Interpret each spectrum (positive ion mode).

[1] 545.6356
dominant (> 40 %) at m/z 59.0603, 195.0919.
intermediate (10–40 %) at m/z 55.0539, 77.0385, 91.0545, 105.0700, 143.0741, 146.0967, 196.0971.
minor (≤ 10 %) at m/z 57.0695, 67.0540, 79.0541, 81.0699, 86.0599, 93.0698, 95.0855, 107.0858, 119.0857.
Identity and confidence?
Small ions: 105.0700 C8H9+, 91.0545 C7H7+, 77.0385 C6H5+, 59.0603 C2H7N2+, 55.0539 C4H7+. Formula: undetermined. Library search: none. tR 731 s.

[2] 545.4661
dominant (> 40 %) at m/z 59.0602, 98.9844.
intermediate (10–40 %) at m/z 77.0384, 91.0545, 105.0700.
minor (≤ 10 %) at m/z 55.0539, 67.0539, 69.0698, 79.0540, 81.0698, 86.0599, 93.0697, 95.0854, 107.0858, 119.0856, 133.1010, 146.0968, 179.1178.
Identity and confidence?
Small ions: 105.0700 C8H9+, 91.0545 C7H7+, 77.0384 C6H5+, 59.0602 C2H7N2+, 55.0539 C4H7+. Formula: undetermined. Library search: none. tR 688 s.

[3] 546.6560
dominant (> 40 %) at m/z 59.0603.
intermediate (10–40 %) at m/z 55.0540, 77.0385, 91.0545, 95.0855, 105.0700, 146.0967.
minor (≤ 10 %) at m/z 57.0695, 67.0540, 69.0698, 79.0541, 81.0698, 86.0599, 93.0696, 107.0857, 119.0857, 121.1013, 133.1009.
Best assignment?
Small ions: 105.0700 C8H9+, 91.0545 C7H7+, 77.0385 C6H5+, 59.0603 C2H7N2+, 55.0540 C4H7+. Formula: undetermined. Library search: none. tR 724 s.

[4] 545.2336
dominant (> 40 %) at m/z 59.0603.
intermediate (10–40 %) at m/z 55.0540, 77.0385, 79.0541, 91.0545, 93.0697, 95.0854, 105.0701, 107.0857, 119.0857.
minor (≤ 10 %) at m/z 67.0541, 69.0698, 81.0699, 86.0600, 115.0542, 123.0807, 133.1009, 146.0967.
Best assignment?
Small ions: 105.0701 C8H9+, 91.0545 C7H7+, 77.0385 C6H5+, 59.0603 C2H7N2+, 55.0540 C4H7+. Candidate ion formulas, none certain: C24H37N2O12+ (score 0.55, explains 100%). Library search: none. tR 698 s.

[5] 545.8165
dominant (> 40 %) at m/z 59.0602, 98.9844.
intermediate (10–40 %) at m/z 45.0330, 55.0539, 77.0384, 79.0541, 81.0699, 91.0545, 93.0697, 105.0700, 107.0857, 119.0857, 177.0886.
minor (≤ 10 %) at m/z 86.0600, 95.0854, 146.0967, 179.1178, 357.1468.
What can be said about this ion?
Small ions: 105.0700 C8H9+, 91.0545 C7H7+, 77.0384 C6H5+, 59.0602 C2H7N2+, 55.0539 C4H7+. Formula: undetermined. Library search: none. tR 685 s.

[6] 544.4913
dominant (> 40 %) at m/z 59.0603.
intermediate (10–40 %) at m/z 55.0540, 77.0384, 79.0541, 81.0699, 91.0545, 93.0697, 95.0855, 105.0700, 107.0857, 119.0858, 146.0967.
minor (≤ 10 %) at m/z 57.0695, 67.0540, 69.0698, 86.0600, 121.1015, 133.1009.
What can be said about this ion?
Small ions: 105.0700 C8H9+, 91.0545 C7H7+, 77.0384 C6H5+, 59.0603 C2H7N2+, 55.0540 C4H7+. Formula: undetermined. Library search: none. tR 704 s.

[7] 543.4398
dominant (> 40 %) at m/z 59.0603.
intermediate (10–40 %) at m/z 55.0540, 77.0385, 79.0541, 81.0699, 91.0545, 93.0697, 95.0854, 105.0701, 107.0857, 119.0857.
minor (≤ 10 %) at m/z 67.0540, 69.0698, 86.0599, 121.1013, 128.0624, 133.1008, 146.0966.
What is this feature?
Small ions: 105.0701 C8H9+, 91.0545 C7H7+, 79.0541 C6H7+, 77.0385 C6H5+, 59.0603 C2H7N2+. Formula: undetermined. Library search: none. tR 694 s.

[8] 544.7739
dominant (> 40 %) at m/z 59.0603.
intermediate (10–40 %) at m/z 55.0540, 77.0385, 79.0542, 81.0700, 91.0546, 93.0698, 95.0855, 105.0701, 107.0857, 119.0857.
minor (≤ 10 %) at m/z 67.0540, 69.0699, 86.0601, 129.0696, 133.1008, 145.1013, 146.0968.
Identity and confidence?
Small ions: 105.0701 C8H9+, 91.0546 C7H7+, 79.0542 C6H7+, 77.0385 C6H5+, 59.0603 C2H7N2+. Formula: undetermined. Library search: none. tR 695 s.

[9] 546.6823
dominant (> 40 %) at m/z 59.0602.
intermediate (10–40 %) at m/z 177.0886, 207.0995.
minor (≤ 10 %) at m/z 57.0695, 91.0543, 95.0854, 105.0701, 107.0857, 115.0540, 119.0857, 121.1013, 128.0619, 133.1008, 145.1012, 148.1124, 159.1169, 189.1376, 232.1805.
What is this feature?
Small ions: 148.1124 C10H14N+, 119.0857 C9H11+, 105.0701 C8H9+, 91.0543 C7H7+, 59.0602 C2H7N2+. Formula: undetermined. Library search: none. tR 684 s.

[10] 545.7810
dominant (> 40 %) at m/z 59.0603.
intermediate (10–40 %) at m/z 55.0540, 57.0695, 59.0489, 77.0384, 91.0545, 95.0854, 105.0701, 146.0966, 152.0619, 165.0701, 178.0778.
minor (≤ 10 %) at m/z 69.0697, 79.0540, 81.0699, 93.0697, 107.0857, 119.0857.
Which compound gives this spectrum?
Small ions: 91.0545 C7H7+, 77.0384 C6H5+, 59.0603 C2H7N2+, 59.0489 C3H7O+, 55.0540 C4H7+. Formula: undetermined. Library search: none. tR 743 s.

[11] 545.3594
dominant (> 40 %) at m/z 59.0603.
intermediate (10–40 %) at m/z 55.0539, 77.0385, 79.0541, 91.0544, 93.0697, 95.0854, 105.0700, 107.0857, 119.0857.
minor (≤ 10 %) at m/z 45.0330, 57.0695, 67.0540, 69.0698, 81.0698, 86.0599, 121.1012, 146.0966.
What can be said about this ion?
Small ions: 105.0700 C8H9+, 91.0544 C7H7+, 77.0385 C6H5+, 59.0603 C2H7N2+, 55.0539 C4H7+. Formula: undetermined. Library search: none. tR 702 s.

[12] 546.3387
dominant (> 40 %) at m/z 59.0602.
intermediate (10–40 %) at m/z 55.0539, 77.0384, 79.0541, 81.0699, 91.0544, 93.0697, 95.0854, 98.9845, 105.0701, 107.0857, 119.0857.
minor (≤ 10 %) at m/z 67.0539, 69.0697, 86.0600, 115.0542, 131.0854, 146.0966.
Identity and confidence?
Small ions: 105.0701 C8H9+, 91.0544 C7H7+, 79.0541 C6H7+, 77.0384 C6H5+, 59.0602 C2H7N2+. Formula: undetermined. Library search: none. tR 692 s.

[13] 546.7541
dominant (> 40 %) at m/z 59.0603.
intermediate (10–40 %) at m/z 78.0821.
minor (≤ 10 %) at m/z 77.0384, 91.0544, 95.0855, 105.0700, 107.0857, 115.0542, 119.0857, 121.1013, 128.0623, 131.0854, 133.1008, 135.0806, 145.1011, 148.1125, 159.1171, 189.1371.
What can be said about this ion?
Small ions: 119.0857 C9H11+, 115.0542 C9H7+, 105.0700 C8H9+, 91.0544 C7H7+, 59.0603 C2H7N2+. Formula: undetermined. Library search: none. tR 654 s.

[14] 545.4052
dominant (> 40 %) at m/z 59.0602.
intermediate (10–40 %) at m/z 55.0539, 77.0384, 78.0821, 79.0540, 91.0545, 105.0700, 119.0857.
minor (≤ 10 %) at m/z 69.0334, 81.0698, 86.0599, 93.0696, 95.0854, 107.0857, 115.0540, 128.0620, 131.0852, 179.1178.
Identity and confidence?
Small ions: 119.0857 C9H11+, 105.0700 C8H9+, 91.0545 C7H7+, 77.0384 C6H5+, 59.0602 C2H7N2+. Candidate ion formulas, none certain: C31H53N4O4+ (score 0.11, explains 94%). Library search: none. tR 654 s.

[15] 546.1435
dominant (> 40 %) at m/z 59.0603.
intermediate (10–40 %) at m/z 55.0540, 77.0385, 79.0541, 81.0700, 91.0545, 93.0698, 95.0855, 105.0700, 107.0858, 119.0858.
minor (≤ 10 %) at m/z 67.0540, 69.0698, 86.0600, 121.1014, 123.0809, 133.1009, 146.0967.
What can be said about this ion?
Small ions: 105.0700 C8H9+, 91.0545 C7H7+, 77.0385 C6H5+, 59.0603 C2H7N2+, 55.0540 C4H7+. Candidate ion formulas, none certain: C27H24N5O6S+ (score 0.23, explains 100%). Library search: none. tR 699 s.

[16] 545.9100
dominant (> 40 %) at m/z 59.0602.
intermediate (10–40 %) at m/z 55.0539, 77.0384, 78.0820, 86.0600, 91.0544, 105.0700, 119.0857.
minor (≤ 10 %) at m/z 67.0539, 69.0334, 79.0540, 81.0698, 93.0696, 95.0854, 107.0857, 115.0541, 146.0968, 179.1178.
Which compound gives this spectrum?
Small ions: 119.0857 C9H11+, 105.0700 C8H9+, 91.0544 C7H7+, 77.0384 C6H5+, 59.0602 C2H7N2+. Formula: undetermined. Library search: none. tR 653 s.

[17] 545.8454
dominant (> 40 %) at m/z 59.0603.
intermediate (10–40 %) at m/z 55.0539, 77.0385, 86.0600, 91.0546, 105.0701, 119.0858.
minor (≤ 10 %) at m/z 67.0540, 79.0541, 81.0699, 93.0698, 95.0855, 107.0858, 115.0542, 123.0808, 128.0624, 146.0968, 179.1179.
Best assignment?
Small ions: 105.0701 C8H9+, 91.0546 C7H7+, 77.0385 C6H5+, 59.0603 C2H7N2+, 55.0539 C4H7+. Formula: undetermined. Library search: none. tR 660 s.

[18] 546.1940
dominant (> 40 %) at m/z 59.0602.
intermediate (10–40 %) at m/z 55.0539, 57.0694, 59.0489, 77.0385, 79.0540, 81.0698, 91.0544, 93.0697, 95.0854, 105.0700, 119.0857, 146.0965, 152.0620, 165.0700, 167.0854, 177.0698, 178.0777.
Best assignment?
Small ions: 91.0544 C7H7+, 77.0385 C6H5+, 59.0602 C2H7N2+, 59.0489 C3H7O+, 55.0539 C4H7+. Candidate ion formulas, none certain: C23H28N7O9+ (score 0.11, explains 100%). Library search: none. tR 744 s.

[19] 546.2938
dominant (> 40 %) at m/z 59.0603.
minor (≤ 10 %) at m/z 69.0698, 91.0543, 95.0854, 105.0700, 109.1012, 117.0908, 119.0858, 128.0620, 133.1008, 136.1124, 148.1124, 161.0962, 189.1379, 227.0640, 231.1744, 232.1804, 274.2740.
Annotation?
Small ions: 148.1124 C10H14N+, 119.0858 C9H11+, 117.0908 C6H13O2+, 95.0854 C7H11+, 59.0603 C2H7N2+. Formula: undetermined. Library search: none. tR 714 s.

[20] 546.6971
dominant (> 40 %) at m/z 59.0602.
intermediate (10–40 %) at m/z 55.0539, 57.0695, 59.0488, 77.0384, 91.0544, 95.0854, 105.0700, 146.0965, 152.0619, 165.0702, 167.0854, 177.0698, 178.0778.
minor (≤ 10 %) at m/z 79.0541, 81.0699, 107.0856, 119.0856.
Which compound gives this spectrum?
Small ions: 165.0702 C13H9+, 91.0544 C7H7+, 77.0384 C6H5+, 59.0602 C2H7N2+, 59.0488 C3H7O+. Formula: undetermined. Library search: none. tR 747 s.

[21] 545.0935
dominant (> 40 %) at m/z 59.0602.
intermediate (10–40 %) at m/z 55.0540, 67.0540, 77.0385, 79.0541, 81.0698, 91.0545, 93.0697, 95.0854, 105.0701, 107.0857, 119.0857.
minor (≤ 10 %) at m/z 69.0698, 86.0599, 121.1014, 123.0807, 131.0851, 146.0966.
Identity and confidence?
Small ions: 105.0701 C8H9+, 91.0545 C7H7+, 77.0385 C6H5+, 59.0602 C2H7N2+, 55.0540 C4H7+. Candidate ion formulas, none certain: C17H27N2O14P2+ (score 0.20, explains 96%). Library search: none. tR 698 s.

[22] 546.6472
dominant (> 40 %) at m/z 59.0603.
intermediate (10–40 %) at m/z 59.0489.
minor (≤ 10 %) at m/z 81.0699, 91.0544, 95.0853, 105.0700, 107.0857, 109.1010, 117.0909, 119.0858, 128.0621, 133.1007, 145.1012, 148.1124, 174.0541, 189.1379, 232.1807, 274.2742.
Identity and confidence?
Small ions: 148.1124 C10H14N+, 117.0909 C6H13O2+, 95.0853 C7H11+, 59.0603 C2H7N2+, 59.0489 C3H7O+. Formula: undetermined. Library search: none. tR 713 s.

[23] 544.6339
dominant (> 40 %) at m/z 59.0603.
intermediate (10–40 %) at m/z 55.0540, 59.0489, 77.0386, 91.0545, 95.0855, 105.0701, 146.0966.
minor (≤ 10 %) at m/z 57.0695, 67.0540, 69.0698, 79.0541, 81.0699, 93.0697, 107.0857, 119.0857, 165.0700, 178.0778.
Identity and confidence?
Small ions: 91.0545 C7H7+, 77.0386 C6H5+, 59.0603 C2H7N2+, 59.0489 C3H7O+, 55.0540 C4H7+. Formula: undetermined. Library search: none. tR 742 s.

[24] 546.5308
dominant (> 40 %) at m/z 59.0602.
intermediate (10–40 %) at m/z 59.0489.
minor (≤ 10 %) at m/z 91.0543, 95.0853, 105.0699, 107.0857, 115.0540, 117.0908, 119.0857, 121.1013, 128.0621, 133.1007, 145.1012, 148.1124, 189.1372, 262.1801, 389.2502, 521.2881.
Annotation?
Small ions: 119.0857 C9H11+, 105.0699 C8H9+, 91.0543 C7H7+, 59.0602 C2H7N2+, 59.0489 C3H7O+. Formula: undetermined. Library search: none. tR 670 s.

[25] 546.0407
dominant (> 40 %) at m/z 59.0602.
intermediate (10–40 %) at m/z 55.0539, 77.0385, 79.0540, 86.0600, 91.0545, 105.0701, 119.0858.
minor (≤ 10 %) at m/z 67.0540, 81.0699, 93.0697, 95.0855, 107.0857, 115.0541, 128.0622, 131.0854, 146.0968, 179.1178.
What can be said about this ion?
Small ions: 105.0701 C8H9+, 91.0545 C7H7+, 77.0385 C6H5+, 59.0602 C2H7N2+, 55.0539 C4H7+. Formula: undetermined. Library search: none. tR 661 s.

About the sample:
Organism listed for the study: Water
Study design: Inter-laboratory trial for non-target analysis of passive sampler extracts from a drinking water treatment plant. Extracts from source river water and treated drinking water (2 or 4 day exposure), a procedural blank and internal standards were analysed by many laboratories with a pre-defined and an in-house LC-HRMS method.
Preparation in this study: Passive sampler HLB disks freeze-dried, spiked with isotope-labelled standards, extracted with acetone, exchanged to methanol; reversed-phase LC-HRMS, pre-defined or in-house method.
Material: drinking water passive sampler extract
Method: pre-defined method, reversed-phase LC-HRMS
Keywords: Network
